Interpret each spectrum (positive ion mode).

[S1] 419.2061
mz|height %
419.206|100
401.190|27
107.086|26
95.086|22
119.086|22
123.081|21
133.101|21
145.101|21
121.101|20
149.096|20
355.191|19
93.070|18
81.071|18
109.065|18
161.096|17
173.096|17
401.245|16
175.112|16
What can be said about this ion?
Likely formula C23H30O7 ([M+H]+, ion C23H31O7+). Retention 7.9 min.
Peaks:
81.071 C6H9+
93.070 C7H9+
95.086 C7H11+
107.086 C8H11+
109.065 C7H9O+
119.086 C9H11+
121.101 C9H13+
145.101 C11H13+
149.096 C10H13O+
161.096 C11H13O+
173.096 C12H13O+
175.112 C12H15O+
355.191 C22H27O4+
419.206 precursor

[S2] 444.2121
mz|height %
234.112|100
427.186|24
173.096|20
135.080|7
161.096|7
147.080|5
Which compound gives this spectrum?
[M+NH4]+ of C23H26N2O6, probably CC(C)(c1ccc(OCC2CNC(=O)O2)cc1)c1ccc(OCC2CNC(=O)O2)cc1. Likely class: Benzene and substituted derivatives. Retention 8.0 min.
Candidates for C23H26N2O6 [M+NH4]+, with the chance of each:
CC(C)(c1ccc(OCC2CNC(=O)O2)cc1)c1ccc(OCC2CNC(=O)O2)cc1, p=0.73
other, p=0.27
Peaks:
147.080 C10H11O+
161.096 C11H13O+
173.096 C12H13O+
234.112 C13H16NO3+

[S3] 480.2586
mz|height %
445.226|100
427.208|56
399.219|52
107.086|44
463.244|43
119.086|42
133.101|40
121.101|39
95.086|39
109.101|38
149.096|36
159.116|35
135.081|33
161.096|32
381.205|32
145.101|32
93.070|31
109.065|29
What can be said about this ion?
Likely formula C25H34O8 ([M+NH4]+, ion C25H38NO8+). Retention 8.0 min.
Peaks:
93.070 C7H9+
95.086 C7H11+
107.086 C8H11+
109.065 C7H9O+
109.101 C8H13+
119.086 C9H11+
121.101 C9H13+
145.101 C11H13+
149.096 C10H13O+
159.116 C12H15+
161.096 C11H13O+

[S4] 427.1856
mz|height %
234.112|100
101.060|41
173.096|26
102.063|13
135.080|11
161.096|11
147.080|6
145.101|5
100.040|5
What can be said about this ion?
Tentatively CC(C)(c1ccc(OCC2CNC(=O)O2)cc1)c1ccc(OCC2CNC(=O)O2)cc1 (C23H26N2O6, [M+H]+). Retention 8.0 min.
Candidates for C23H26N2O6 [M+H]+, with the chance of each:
CC(C)(c1ccc(OCC2CNC(=O)O2)cc1)c1ccc(OCC2CNC(=O)O2)cc1, p=0.50
CC(C)(c1ccc(OCC2COC(=N)O2)cc1)c1ccc(OCC2COC(=N)O2)cc1 (in silico), p=0.03
other, p=0.47
Peaks:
100.040 C4H6NO2+
101.060 C5H9O2+
145.101 C11H13+
147.080 C10H11O+
161.096 C11H13O+
173.096 C12H13O+
234.112 C13H16NO3+

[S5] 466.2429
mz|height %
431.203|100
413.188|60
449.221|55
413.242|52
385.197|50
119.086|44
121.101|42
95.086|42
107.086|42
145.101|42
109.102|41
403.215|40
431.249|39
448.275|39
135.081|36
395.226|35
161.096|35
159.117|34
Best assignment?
The ion is C24H36NO8+. Retention 8.1 min.
Peaks:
95.086 C7H11+
107.086 C8H11+
109.102 C8H13+
119.086 C9H11+
121.101 C9H13+
145.101 C11H13+
159.117 C12H15+
161.096 C11H13O+
413.242 C21H35NO7+•

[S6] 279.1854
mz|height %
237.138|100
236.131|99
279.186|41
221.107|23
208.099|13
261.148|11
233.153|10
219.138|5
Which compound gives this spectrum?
Likely formula C19H22N2 ([M+H]+, ion C19H23N2+). Retention 8.1 min.
Candidates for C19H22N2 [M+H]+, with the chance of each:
CCN(c1ccc(-c2cc3ccccc3[nH]2)cc1)C(C)C (in silico), p=0.10
other, p=0.90
Peaks:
208.099 C14H12N2+•
221.107 C15H13N2+
236.131 C16H16N2+•
237.138 C16H17N2+
279.186 precursor

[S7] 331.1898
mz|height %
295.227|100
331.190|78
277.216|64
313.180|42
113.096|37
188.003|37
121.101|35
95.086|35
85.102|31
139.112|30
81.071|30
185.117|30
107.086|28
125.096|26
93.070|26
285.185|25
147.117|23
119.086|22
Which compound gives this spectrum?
The ion is C20H27O4+. Retention 8.1 min.
Peaks:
81.071 C6H9+
85.102 C6H13+
93.070 C7H9+
95.086 C7H11+
107.086 C8H11+
113.096 C7H13O+
119.086 C9H11+
121.101 C9H13+
125.096 C8H13O+
139.112 C9H15O+
147.117 C11H15+
185.117 C10H17O3+
285.185 C19H25O2+
313.180 C20H25O3+
331.190 precursor

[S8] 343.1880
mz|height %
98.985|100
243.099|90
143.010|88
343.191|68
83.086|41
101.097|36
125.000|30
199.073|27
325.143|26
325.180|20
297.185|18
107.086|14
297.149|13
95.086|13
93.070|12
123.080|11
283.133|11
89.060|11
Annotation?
[M+H]+ of C14H31O7P; a weak lead is bis(2-butoxyethyl) 2-hydroxyethyl phosphate, CCCCOCCOP(=O)(OCCO)OCCOCCCC or something close to it. Retention 8.1 min.
Candidates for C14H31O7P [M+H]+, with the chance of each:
bis(2-butoxyethyl) 2-hydroxyethyl phosphate, CCCCOCCOP(=O)(OCCO)OCCOCCCC, p=0.23
other, p=0.77
Peaks:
83.086 C6H11+
89.060 C4H9O2+
93.070 C7H9+
95.086 C7H11+
98.985 H4O4P+
101.097 C6H13O+
107.086 C8H11+
125.000 C2H6O4P+
143.010 C2H8O5P+
199.073 C6H16O5P+
243.099 C8H20O6P+
343.191 precursor

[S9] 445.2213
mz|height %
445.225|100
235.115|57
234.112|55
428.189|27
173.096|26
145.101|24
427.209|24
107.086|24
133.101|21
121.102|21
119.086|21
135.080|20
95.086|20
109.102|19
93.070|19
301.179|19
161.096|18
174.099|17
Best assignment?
Likely formula C25H32O7 ([M+H]+, ion C25H33O7+). Retention 8.2 min.
Peaks:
93.070 C7H9+
95.086 C7H11+
107.086 C8H11+
109.102 C8H13+
119.086 C9H11+
121.102 C9H13+
145.101 C11H13+
161.096 C11H13O+
173.096 C12H13O+
445.225 precursor

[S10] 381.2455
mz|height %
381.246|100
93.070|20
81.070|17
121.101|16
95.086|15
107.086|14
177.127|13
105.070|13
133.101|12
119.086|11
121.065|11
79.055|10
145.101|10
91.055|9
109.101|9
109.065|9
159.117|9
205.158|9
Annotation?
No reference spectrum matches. Tentative formulas, best first: C22H37O3S+ (score 0.52, explains 96%). Under C22H37O3S+: assigned ions: 205.158 C14H21O+, 177.127 C12H17O+, 159.117 C12H15+, 145.101 C11H13+, 121.101 C9H13+, 121.065 C8H9O+, 119.086 C9H11+, 109.101 C8H13+, 109.065 C7H9O+, 107.086 C8H11+, 105.070 C8H9+, 95.086 C7H11+, 93.070 C7H9+, 91.055 C7H7+, 81.070 C6H9+, 79.055 C6H7+. Retention 8.3 min.

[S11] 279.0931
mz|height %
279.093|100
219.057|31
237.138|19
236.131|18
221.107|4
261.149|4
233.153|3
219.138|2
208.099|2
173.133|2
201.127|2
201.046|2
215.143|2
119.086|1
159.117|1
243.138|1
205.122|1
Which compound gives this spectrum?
Tentative composition C18H16OP+. Retention 8.3 min.

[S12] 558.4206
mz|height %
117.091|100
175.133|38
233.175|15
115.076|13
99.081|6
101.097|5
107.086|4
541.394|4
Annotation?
Tentatively PPG (9), CC(O)COC(C)COC(C)COC(C)COC(C)COC(C)COC(C)COC(C)COC(C)CO (C27H56O10, [M+NH4]+). Retention 8.3 min.
Candidates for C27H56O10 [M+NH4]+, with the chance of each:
PPG (9), CC(O)COC(C)COC(C)COC(C)COC(C)COC(C)COC(C)COC(C)COC(C)CO, p=0.64
other, p=0.36
Peaks:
99.081 C6H11O+
101.097 C6H13O+
107.086 C8H11+
115.076 C6H11O2+
117.091 C6H13O2+
175.133 C9H19O3+
233.175 C12H25O4+

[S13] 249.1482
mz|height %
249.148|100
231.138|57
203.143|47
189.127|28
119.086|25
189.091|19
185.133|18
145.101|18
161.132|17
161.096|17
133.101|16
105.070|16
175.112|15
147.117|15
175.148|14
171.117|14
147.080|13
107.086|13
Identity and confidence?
Likely formula C15H20O3 ([M+H]+, ion C15H21O3+). Likely class: Prenol lipids. Retention 8.3 min.
Peaks:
105.070 C8H9+
107.086 C8H11+
119.086 C9H11+
145.101 C11H13+
147.080 C10H11O+
147.117 C11H15+
161.096 C11H13O+
161.132 C12H17+
171.117 C13H15+
175.112 C12H15O+
175.148 C13H19+
185.133 C14H17+
189.091 C12H13O2+
189.127 C13H17O+
203.143 C14H19O+
231.138 C15H19O2+
249.148 precursor

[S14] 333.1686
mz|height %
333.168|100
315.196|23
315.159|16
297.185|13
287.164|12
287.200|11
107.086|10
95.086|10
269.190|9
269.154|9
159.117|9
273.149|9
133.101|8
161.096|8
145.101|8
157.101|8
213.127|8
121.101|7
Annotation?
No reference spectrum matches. Formula: undetermined. Neutral losses: H2O to 315.159, CH2O2 to 287.164, C2H4O2 to 273.149, CH2O2 + H2O to 269.154. Fragments with one fitting formula: 159.117 C12H15+, 145.101 C11H13+, 121.101 C9H13+, 107.086 C8H11+, 95.086 C7H11+. Retention 8.4 min.

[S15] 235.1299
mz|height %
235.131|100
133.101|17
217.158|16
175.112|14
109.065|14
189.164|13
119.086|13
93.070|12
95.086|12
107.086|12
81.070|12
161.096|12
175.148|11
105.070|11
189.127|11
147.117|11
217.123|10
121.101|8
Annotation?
Tentative composition C12H20NaO3+. Retention 8.5 min.
Peaks:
81.070 C6H9+
93.070 C7H9+
95.086 C7H11+
105.070 C8H9+
107.086 C8H11+
109.065 C7H9O+
119.086 C9H11+
121.101 C9H13+
147.117 C11H15+
161.096 C11H13O+
175.112 C12H15O+
235.131 precursor

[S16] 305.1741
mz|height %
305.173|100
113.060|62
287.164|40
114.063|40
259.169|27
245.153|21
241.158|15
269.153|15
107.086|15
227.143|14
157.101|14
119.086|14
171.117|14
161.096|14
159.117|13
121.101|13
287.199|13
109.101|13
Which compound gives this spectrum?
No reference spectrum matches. Formula: undetermined. Neutral losses: H2O to 287.164, CH2O2 to 259.169, C2H4O2 to 245.153, CH2O2 + H2O to 241.158. Fragments with one fitting formula: 171.117 C13H15+, 159.117 C12H15+, 157.101 C12H13+, 121.101 C9H13+, 119.086 C9H11+, 113.060 C6H9O2+, 109.101 C8H13+, 107.086 C8H11+. Retention 8.6 min.

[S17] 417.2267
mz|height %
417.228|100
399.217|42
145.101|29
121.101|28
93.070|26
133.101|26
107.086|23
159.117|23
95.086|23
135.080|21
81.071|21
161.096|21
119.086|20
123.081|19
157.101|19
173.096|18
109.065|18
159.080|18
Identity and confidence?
Likely formula C24H32O6 ([M+H]+, ion C24H33O6+). Retention 8.6 min.
Peaks:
81.071 C6H9+
93.070 C7H9+
95.086 C7H11+
107.086 C8H11+
109.065 C7H9O+
119.086 C9H11+
121.101 C9H13+
145.101 C11H13+
157.101 C12H13+
159.080 C11H11O+
159.117 C12H15+
161.096 C11H13O+
173.096 C12H13O+
399.217 C24H31O5+
417.228 precursor

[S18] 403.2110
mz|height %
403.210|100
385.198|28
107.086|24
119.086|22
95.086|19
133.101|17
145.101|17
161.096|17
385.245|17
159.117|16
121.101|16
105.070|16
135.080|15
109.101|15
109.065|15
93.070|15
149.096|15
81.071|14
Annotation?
The ion is C23H31O6+. Retention 8.7 min.
Peaks:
81.071 C6H9+
93.070 C7H9+
95.086 C7H11+
105.070 C8H9+
107.086 C8H11+
109.065 C7H9O+
109.101 C8H13+
119.086 C9H11+
121.101 C9H13+
145.101 C11H13+
149.096 C10H13O+
159.117 C12H15+
161.096 C11H13O+
403.210 precursor

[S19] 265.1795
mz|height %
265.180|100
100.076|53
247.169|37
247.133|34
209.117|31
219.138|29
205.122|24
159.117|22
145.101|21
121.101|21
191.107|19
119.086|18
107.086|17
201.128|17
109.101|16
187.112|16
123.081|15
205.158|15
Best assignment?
The ion is C16H25O3+. Retention 8.7 min.
Peaks:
107.086 C8H11+
109.101 C8H13+
119.086 C9H11+
121.101 C9H13+
145.101 C11H13+
159.117 C12H15+
187.112 C13H15O+
191.107 C12H15O2+
201.128 C14H17O+
205.122 C13H17O2+
205.158 C14H21O+
209.117 C12H17O3+
219.138 C14H19O2+
247.169 C16H23O2+
265.180 precursor

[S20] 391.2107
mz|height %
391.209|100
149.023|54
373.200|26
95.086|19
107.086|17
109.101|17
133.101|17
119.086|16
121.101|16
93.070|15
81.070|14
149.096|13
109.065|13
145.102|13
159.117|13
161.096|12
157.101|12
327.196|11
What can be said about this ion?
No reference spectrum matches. Formula: undetermined. Neutral losses: CH2O2 + H2O to 327.196. Fragments with one fitting formula: 159.117 C12H15+, 157.101 C12H13+, 149.096 C10H13O+, 149.023 C8H5O3+, 145.102 C11H13+, 121.101 C9H13+, 119.086 C9H11+, 109.101 C8H13+, 109.065 C7H9O+, 107.086 C8H11+, 95.086 C7H11+, 93.070 C7H9+, 81.070 C6H9+. Retention 8.8 min.

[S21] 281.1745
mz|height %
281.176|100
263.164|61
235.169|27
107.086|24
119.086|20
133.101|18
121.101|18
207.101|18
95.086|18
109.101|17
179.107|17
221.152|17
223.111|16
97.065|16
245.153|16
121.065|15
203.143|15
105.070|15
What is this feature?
Likely formula C16H24O4 ([M+H]+, ion C16H25O4+). Retention 8.8 min.
Candidates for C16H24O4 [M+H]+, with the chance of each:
CC1CCCC=CC2CC(O)CC2C(O)C=CC(=O)O1, p=0.16
COC1C2OC(OO)C=C2C(C)(C)C2CCC(C)=CC12, p=0.05
CC1CCC2C(C)C(=O)OC3CC4(C)CCC1C32OO4, p=0.04
other, p=0.75
Peaks:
95.086 C7H11+
97.065 C6H9O+
105.070 C8H9+
107.086 C8H11+
109.101 C8H13+
119.086 C9H11+
121.065 C8H9O+
121.101 C9H13+
179.107 C11H15O2+
203.143 C14H19O+
263.164 C16H23O3+
281.176 precursor

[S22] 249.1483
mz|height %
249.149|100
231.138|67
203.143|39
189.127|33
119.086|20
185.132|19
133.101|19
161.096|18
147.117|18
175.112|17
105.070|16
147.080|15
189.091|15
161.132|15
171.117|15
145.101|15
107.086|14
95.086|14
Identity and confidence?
Likely formula C15H20O3 ([M+H]+, ion C15H21O3+). Likely class: Prenol lipids. Retention 8.8 min.
Peaks:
95.086 C7H11+
105.070 C8H9+
107.086 C8H11+
119.086 C9H11+
145.101 C11H13+
147.080 C10H11O+
147.117 C11H15+
161.096 C11H13O+
161.132 C12H17+
171.117 C13H15+
175.112 C12H15O+
185.132 C14H17+
189.091 C12H13O2+
189.127 C13H17O+
203.143 C14H19O+
231.138 C15H19O2+
249.149 precursor

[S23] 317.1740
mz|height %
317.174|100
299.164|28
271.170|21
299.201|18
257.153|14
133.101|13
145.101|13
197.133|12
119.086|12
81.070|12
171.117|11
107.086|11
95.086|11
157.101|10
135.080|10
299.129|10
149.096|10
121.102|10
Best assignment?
Likely formula C19H24O4 ([M+H]+, ion C19H25O4+). Retention 8.9 min.
Peaks:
81.070 C6H9+
95.086 C7H11+
107.086 C8H11+
119.086 C9H11+
121.102 C9H13+
145.101 C11H13+
149.096 C10H13O+
157.101 C12H13+
171.117 C13H15+
197.133 C15H17+
257.153 C17H21O2+
271.170 C18H23O2+
299.164 C19H23O3+
317.174 precursor

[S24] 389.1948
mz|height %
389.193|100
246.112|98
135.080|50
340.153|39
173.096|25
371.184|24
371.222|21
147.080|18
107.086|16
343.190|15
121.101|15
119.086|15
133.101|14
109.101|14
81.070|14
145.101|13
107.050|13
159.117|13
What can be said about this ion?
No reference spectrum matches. Formula: undetermined. Neutral losses: CH2O2 to 343.190. Fragments with one fitting formula: 173.096 C12H13O+, 159.117 C12H15+, 147.080 C10H11O+, 145.101 C11H13+, 121.101 C9H13+, 119.086 C9H11+, 109.101 C8H13+, 107.086 C8H11+, 107.050 C7H7O+, 81.070 C6H9+. Retention 8.9 min.

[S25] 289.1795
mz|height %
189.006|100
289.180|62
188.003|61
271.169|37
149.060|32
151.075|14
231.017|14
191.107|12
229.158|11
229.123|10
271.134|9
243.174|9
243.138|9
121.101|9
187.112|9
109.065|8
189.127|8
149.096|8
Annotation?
The ion is C18H25O3+. Retention 8.9 min.

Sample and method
Source given for the study: environmental samples
Instrument: Q Exactive
Preparation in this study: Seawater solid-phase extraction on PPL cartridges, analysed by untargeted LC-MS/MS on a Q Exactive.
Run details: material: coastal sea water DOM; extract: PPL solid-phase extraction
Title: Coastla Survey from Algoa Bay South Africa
